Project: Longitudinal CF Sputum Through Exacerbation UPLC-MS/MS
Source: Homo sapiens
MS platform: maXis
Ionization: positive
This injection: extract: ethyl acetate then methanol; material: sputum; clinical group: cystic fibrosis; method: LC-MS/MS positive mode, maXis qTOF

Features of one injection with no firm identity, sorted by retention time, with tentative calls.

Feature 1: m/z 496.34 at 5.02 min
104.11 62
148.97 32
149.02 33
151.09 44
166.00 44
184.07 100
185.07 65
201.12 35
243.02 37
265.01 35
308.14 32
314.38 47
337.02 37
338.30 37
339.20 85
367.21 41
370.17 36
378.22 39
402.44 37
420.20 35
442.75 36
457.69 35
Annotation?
Ion formula probably C24H51NO7P+. A better scan would help confirm this.

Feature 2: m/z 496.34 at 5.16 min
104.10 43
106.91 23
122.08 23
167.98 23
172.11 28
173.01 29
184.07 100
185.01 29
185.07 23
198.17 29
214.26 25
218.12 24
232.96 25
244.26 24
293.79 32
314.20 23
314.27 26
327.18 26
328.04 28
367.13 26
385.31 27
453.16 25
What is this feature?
Ion formula probably C24H51NO7P+. A better scan would help confirm this.

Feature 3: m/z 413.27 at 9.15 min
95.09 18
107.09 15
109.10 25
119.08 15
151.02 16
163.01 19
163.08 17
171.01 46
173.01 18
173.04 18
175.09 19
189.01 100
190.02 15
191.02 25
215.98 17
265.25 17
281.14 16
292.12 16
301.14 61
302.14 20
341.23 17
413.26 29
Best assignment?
Ion formula probably C24H38NaO4+.

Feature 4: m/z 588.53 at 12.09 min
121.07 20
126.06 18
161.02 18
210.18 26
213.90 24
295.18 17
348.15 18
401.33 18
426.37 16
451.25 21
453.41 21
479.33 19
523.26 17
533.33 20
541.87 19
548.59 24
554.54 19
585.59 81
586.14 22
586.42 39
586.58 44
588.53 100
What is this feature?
Ion formula probably C36H71NNaO3+. This ion alone may not settle the call.

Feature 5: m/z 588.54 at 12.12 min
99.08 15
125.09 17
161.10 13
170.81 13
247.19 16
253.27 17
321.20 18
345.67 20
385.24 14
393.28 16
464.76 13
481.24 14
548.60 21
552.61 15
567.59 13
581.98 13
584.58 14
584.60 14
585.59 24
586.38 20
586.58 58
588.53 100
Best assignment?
Ion formula probably C36H71NNaO3+. This ion alone may not settle the call.

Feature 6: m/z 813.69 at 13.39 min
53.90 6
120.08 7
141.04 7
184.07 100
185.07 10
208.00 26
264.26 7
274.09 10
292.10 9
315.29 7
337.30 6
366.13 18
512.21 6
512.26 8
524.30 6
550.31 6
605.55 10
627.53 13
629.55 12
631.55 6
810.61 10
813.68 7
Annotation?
Ion formula probably C47H94N2O6P+.

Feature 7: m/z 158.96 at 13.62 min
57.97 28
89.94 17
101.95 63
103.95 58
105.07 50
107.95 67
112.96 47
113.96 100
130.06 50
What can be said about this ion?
Likely inorganic or metal-containing ion.
